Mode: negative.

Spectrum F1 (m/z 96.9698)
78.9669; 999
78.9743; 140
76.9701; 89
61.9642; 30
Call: Reads as inorganic or metal-containing ion. Confidence 0.80. The spectrum may be mixed. It comes off at 10.6 min. CE 77.

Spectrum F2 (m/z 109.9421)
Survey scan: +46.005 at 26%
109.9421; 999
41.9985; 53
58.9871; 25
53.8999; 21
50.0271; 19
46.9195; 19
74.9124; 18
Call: Reads as inorganic or metal-containing ion. Confidence 0.65. It comes off at 10.6 min. CE 77.

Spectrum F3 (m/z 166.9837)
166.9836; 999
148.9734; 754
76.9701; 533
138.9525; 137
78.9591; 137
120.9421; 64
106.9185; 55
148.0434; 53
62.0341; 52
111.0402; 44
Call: Reads as inorganic or metal-containing ion. Confidence 0.80. It comes off at 10.6 min. CE 77.

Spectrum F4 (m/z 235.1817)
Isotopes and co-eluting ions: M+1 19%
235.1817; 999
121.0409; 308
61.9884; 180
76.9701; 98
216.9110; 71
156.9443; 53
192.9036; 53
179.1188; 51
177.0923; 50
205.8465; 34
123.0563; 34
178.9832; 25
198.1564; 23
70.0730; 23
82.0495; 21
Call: Mass differences fit C4H8 to 179.1188. Low-mass fragments fit 123.0563 C6H7N2O-. Formula: undetermined. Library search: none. It comes off at 10.6 min. CE 77.

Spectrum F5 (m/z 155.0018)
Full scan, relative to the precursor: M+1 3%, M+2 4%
59.0139; 999 <C2H3O2- (CH4O3S lost)>
76.9701; 280 <CHO2S- (C2H6O3 lost)>
94.9806; 45 <CH3O3S- (C2H4O2 lost)>
Call: Tentative composition C3H7O5S-. This spectrum alone may not be enough to confirm it. Confidence 0.84. It comes off at 10.6 min. CE 77.
Possible structures for C3H8O5S [M-H]- (probability): LLQ, O=S(=O)(O)CC(O)CO 45% | 2,2-dihydroxypropane-1-sulfonic acid, CC(O)(O)CS(=O)(=O)O 3% | none of these 52%

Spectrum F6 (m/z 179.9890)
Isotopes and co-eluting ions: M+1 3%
179.9891; 999 <precursor>
68.9957; 264 <CF3->
66.0099; 18
47.9328; 17
89.0728; 16
112.0020; 15
79.9574; 15
134.1124; 14
Call: Likely formula C3HF6NO ([M-H]-, ion C3F6NO-). A better scan would help confirm this. Confidence 0.74. It comes off at 10.6 min. CE 77.
Possible structures for C3HF6NO [M-H]- (probability): N-(1,1,1,3,3,3-hexafluoropropan-2-ylidene)hydroxylamine, ON=C(C(F)(F)F)C(F)(F)F 21% | 2,2,2-trifluoro-N-(trifluoromethyl)acetamide, O=C(NC(F)(F)F)C(F)(F)F 20% | none of these 59%

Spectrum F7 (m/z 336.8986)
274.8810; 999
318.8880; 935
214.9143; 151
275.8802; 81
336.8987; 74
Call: Reads as inorganic or metal-containing ion. Confidence 0.80. It comes off at 10.6 min. CE 77.

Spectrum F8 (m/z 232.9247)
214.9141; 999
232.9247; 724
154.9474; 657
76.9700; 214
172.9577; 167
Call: Reads as inorganic or metal-containing ion. Confidence 0.80. The spectrum may be mixed. It comes off at 10.6 min. CE 77.

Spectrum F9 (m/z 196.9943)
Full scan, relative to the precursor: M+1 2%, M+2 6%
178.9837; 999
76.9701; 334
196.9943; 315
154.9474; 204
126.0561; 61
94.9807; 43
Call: Reads as inorganic or metal-containing ion. Confidence 0.80. It comes off at 10.6 min. CE 77.

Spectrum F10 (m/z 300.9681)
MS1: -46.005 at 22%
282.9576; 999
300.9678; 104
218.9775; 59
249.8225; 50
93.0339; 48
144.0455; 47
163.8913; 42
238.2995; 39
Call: Reads as inorganic or metal-containing ion. Confidence 0.65. It comes off at 10.6 min. CE 77.

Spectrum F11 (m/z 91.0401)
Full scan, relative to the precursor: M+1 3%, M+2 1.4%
59.0139; 999 <C2H3O2- (CH4O lost)>
89.0244; 259
91.0401; 251 <precursor>
44.9982; 241 <CHO2- (C2H6O lost)>
58.0061; 175
71.0139; 140
72.9931; 127
74.9909; 36
50.0036; 34
Call: Tentatively Glycerol, OCC(O)CO (C3H8O3, [M-H]-). Likely class: Organooxygen compounds. Confidence 0.67. It comes off at 10.6 min. CE 77.
Possible structures for C3H8O3 [M-H]- (probability): Glycerol, OCC(O)CO 67% | none of these 33%

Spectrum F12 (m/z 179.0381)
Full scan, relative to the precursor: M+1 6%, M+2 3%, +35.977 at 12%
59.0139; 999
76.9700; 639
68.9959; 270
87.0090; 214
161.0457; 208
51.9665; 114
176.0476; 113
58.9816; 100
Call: Candidate ion formulas, none certain: C6H11O4S- (53% of fragment height). The first would be C6H12O4S as [M-H]-. Under C6H11O4S-: fragments: 87.0090 C3H3O3-, 76.9700 CHO2S-, 59.0139 C2H3O2-. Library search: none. It comes off at 10.6 min. CE 77.

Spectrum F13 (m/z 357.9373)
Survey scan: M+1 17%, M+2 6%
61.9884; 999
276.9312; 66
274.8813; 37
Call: Candidate ion formulas, none certain: C7H6NO12P2- (63% of fragment height). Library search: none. It comes off at 10.6 min. CE 77.

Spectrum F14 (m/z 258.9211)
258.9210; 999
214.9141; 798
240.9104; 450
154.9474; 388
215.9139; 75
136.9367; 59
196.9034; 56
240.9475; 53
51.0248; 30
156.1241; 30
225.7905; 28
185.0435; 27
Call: Reads as inorganic or metal-containing ion. Confidence 0.80. It comes off at 10.6 min. CE 77.

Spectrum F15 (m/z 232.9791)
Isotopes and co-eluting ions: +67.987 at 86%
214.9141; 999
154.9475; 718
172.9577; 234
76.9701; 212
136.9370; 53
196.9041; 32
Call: Reads as inorganic or metal-containing ion. Confidence 0.80. It comes off at 10.7 min. CE 77.

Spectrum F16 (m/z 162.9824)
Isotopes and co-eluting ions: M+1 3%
118.9927; 999 <C2F5- (CO2 lost)>
61.9884; 626
135.9452; 213
119.0505; 121
68.0255; 59
116.9212; 57
109.9422; 49
45.9935; 32
96.8914; 31
Call: Tentative composition C3F5O2-. Confidence 0.87. It comes off at 10.7 min. CE 77.

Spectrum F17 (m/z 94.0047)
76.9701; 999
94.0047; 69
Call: Reads as inorganic or metal-containing ion. Confidence 0.80. It comes off at 10.7 min. CE 77.

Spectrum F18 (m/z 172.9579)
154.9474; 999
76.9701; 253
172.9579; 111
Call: Reads as inorganic or metal-containing ion. Confidence 0.80. It comes off at 10.7 min. CE 77.

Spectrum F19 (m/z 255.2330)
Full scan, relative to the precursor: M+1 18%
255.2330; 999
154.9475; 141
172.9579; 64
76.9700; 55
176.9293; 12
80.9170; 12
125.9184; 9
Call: Ion formula C16H31O2-; adduct and structure open. It comes off at 10.7 min. CE 77.

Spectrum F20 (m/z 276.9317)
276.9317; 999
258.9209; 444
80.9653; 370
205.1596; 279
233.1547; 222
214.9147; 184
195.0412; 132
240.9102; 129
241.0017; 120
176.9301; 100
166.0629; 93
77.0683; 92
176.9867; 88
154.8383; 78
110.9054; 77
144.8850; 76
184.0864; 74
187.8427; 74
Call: Reads as inorganic or metal-containing ion. Confidence 0.80. It comes off at 10.7 min. CE 77.

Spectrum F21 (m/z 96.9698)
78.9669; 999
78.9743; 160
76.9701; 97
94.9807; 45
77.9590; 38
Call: Reads as inorganic or metal-containing ion. Confidence 0.80. The spectrum may be mixed. It comes off at 10.7 min. CE 77.

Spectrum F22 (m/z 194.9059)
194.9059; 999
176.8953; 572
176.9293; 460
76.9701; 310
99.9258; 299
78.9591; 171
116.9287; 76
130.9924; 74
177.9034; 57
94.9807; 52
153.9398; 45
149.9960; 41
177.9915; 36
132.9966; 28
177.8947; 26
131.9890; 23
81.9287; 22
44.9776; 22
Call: Reads as inorganic or metal-containing ion. Confidence 0.80. It comes off at 10.7 min. CE 77.

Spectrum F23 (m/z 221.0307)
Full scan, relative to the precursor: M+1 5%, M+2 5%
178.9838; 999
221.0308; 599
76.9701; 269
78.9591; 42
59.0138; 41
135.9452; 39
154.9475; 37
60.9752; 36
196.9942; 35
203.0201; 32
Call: Reads as inorganic or metal-containing ion. Confidence 0.80. It comes off at 10.7 min. CE 77.

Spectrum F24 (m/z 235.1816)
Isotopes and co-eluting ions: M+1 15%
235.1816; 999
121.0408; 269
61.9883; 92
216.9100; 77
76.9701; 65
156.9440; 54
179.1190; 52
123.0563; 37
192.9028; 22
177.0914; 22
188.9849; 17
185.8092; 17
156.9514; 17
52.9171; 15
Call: Mass differences fit C4H8 to 179.1190. Low-mass fragments fit 123.0563 C6H7N2O-. Formula: undetermined. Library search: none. It comes off at 10.7 min. CE 77.

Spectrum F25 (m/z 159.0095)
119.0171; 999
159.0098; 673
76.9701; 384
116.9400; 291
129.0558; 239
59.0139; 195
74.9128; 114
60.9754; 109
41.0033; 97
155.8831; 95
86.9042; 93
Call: Formula: undetermined. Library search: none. It comes off at 10.7 min. CE 77.

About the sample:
Sample origin: Mus musculus
Instrument: Thermo orbitrap exploris 240
Study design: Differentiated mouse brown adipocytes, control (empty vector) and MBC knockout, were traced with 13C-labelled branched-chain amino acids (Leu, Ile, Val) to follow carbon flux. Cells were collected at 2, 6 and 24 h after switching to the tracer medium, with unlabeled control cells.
Sample metadata: material: differentiated brown adipocytes; genotype: control (empty vector); treatment: 13C-labelled BCAA (Leu, Ile, Val) tracer; time: 2 h; chromatography: HILIC; ACQUITY UPLC BEH Amide (100 × 2.1mm, 1.7um)
Project: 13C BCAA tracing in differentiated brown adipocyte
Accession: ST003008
